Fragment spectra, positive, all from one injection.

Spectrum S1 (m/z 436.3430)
strong (>30%): 149.024 [C8H5O3+] 232.908 164.921 167.034 [C8H7O4+] 71.086 [C5H11+]
medium (5-30%): 209.081 [C11H13O4+] 57.071 [C4H9+] 191.071 [C11H11O3+] 96.922 300.895 97.009 74.097
weak (<5%): 113.133 [C8H17+] 97.006
ID: [M+NH4]+ of C26H42O4; a weak lead is Diisononyl phthalate, CC(C)CCCCCCOC(=O)c1ccccc1C(=O)OCCCCCCC(C)C or something close to it. Likely class: Benzene and substituted derivatives. Elutes at 909 s. Collision energy 27.5.
Structure candidates for C26H42O4 [M+NH4]+, most likely first: Diisononyl phthalate, CC(C)CCCCCCOC(=O)c1ccccc1C(=O)OCCCCCCC(C)C 0.27; 3-O-pentadecyl 1-O-propyl benzene-1,3-dicarboxylate, CCCCCCCCCCCCCCCOC(=O)c1cccc(C(=O)OCCC)c1 0.03; Dinonyl phthalate, CCCCCCCCCOC(=O)c1ccccc1C(=O)OCCCCCCCCC 0.03; Octyl decyl phthalate, CCCCCCCCCCOC(=O)c1ccccc1C(=O)OCCCCCCCC 0.03; other 0.64

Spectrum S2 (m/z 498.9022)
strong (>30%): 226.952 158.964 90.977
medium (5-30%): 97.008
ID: Reads as salt cluster ion (C7H3O10F6Na6+). Elutes at 910 s. Collision energy 27.5.

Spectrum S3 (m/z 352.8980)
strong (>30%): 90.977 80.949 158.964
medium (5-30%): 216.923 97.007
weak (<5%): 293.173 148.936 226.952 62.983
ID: Reads as inorganic or metal-containing ion. Elutes at 910 s. Collision energy 27.5.

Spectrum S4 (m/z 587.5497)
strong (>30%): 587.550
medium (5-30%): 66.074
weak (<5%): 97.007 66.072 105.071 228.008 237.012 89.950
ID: Ion formula C36H72N2NaO2+; adduct and structure open. Another ion of the same compound would help confirm this. Elutes at 911 s. Collision energy 27.5.

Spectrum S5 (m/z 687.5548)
strong (>30%): 687.554 [C41H76NaO6+ precursor]
medium (5-30%): 409.332 [C25H45O4+] 549.489 [C35H65O4+] 431.314 [C25H44NaO4+] 411.348 [C25H47O4+] 571.472 [C35H64NaO4+] 433.330 [C25H46NaO4+] 71.086 [C5H11+] 99.081 [C6H11O+] 361.027 81.071 [C6H9+] 57.071 [C4H9+] 95.086 [C7H11+] 83.086 [C6H11+] 359.029
weak (<5%): 237.221 [C16H29O+] 91.058 97.009 360.030 362.026 97.006 90.977 226.952 97.102 [C7H13+] 109.102 [C8H13+] 225.044 69.071 [C5H9+] 685.226 241.092 165.918 239.237 [C16H31O+] 392.869 416.029 216.923 358.071 354.106
ID: Ion C41H76NaO6+, likely [M+Na]+ of C41H76O6; structure open. Likely class: Glycerolipids. Elutes at 914 s. Collision energy 27.5.

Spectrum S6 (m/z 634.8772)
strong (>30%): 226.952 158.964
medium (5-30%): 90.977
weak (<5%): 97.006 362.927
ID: Reads as inorganic or metal-containing ion. Elutes at 915 s. Collision energy 27.5.

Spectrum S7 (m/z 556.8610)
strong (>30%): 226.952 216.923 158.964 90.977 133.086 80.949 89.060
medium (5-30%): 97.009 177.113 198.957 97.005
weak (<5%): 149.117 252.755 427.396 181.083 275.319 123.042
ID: Reads as inorganic or metal-containing ion. Elutes at 915 s. Collision energy 27.5.

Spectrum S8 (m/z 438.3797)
strong (>30%): 133.086 89.060 239.149 [C10H23O6+]
medium (5-30%): 177.112 80.949 107.071 [C4H11O3+] 90.977 71.086 [C5H11+] 149.118 [C7H17O3+] 97.008 107.967 195.123 [C8H19O5+] 98.920 151.097 [C6H15O4+] 216.923
weak (<5%): 158.964 128.954 62.983 57.071 374.389 232.909 106.951 427.354 205.867 219.755
ID: Ion C23H52NO6+, likely [M+NH4]+ of C23H48O6; structure open. Likely class: Organooxygen compounds. Elutes at 915 s. Collision energy 27.5.
Structure candidates for C23H48O6 [M+NH4]+, most likely first: 2-[2-[2-[2-(2-tridecoxyethoxy)ethoxy]ethoxy]ethoxy]ethanol, CCCCCCCCCCCCCOCCOCCOCCOCCOCCO 0.13; CCCCCCCCCCCC(C)OCCOCCOCCOCCOCCO (in silico) 0.08; CCCCCCCC(CCCCC)OCCOCCOCCOCCOCCO 0.03; other 0.76

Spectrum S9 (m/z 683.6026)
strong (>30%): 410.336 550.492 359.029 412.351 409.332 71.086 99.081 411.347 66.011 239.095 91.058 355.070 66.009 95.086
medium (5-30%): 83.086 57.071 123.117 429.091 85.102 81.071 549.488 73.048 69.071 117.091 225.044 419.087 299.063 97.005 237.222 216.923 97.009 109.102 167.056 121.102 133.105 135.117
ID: Ion formula C41H80NO6+; adduct and structure open. What was isolated is the M+1 isotope of that ion. Elutes at 916 s. Collision energy 27.5.

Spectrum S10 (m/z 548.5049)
strong (>30%): 149.060 [C9H9O2+] 107.050 [C7H7O+]
medium (5-30%): 167.071 [C9H11O3+] 163.112 [C11H15O+] 227.128 57.071 [C4H9+] 71.086 [C5H11+] 218.920 85.102 [C6H13+] 216.923
weak (<5%): 205.123 [C13H17O2+]
ID: Likely Irganox 1076, CCCCCCCCCCCCCCCCCCOC(=O)CCc1cc(C(C)(C)C)c(O)c(C(C)(C)C)c1 or a close isomer (C35H62O3, [M+NH4]+). Elutes at 917 s. Collision energy 27.5.
Structure candidates for C35H62O3 [M+NH4]+, most likely first: Irganox 1076, CCCCCCCCCCCCCCCCCCOC(=O)CCc1cc(C(C)(C)C)c(O)c(C(C)(C)C)c1 0.83; other 0.17

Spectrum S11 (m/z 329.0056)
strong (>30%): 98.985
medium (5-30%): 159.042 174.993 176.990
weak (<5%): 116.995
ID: Best ion formula, uncertain: C9H19Cl3O4P+. What was isolated is the M+2 isotope of that ion. Elutes at 918 s. Collision energy 27.5.

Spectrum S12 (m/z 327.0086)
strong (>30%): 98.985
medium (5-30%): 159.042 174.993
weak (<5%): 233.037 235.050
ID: Best ion formula, uncertain: C9H19Cl3O4P+. Elutes at 918 s. Collision energy 27.5.

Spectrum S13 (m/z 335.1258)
strong (>30%): 335.126 [C19H20NaO4+ precursor]
medium (5-30%): 66.047 293.128 149.024 [C8H5O3+] 80.949 62.983
weak (<5%): 66.045 97.006 97.009 85.102 [C6H13+] 209.082 [C11H13O4+] 89.060 289.898 90.977 133.086 82.946 111.062 222.257 80.987 123.081 [C8H11O+] 168.911 111.001 123.896 96.940
ID: Likely Benzyl butyl phthalate, CCCCOC(=O)c1ccccc1C(=O)OCc1ccccc1 or a close isomer (C19H20O4, [M+Na]+). Another ion of the same compound would help confirm this. Elutes at 918 s. Collision energy 27.5.

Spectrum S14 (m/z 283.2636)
strong (>30%): 283.264 [C18H35O2+ precursor] 95.086 [C7H11+] 81.071 [C6H9+] 109.102 [C8H13+]
medium (5-30%): 83.086 [C6H11+] 69.071 [C5H9+] 89.060 97.102 [C7H13+] 123.117 [C9H15+] 135.117 [C10H15+] 164.921 57.071 [C4H9+] 149.133 [C11H17+] 121.102 [C9H13+] 133.086 107.086 [C8H11+] 247.243 [C18H31+ loss of 2 H2O] 147.998 71.086 [C5H11+] 67.055 [C5H7+] 97.008 99.081 [C6H11O+] 114.962 171.024 223.095 123.081 [C8H11O+] 111.118 [C8H15+] 71.050 [C4H7O+] 93.070 [C7H9+] 177.165 137.133 [C10H17+] 85.102 [C6H13+] 163.148 165.164 [C12H21+] 265.253 [C18H33O+ loss of H2O] 97.065 [C6H9O+]
ID: Ion C18H35O2+, likely [M+H]+ of C18H34O2; structure open. Elutes at 919 s. Collision energy 27.5.

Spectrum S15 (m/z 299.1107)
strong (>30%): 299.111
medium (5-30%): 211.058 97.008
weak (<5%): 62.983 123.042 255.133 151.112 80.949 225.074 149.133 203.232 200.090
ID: [M+Na]+ of C12H20O7; best candidate, uncertain: Triethyl citrate, CCOC(=O)CC(O)(CC(=O)OCC)C(=O)OCC. Elutes at 919 s. Collision energy 27.5.

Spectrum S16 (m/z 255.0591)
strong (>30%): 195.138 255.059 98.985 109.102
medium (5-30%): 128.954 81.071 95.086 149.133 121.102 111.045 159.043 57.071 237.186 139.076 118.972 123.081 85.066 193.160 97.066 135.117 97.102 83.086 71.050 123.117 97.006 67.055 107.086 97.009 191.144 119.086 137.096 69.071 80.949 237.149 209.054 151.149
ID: Unknown. The spectrum may be mixed. Elutes at 919 s. Collision energy 27.5.

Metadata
Sample origin: Homo sapiens
Acquired on: Thermo Q Exactive Orbitrap
Sample: strain: TERT-hWA; extract: ACN phase; method: ACN phase; reversed phase C18; positive mode; material: Adipocyte spheroids; treatment: adipogenic differentiation cocktail; time: day 19
Title: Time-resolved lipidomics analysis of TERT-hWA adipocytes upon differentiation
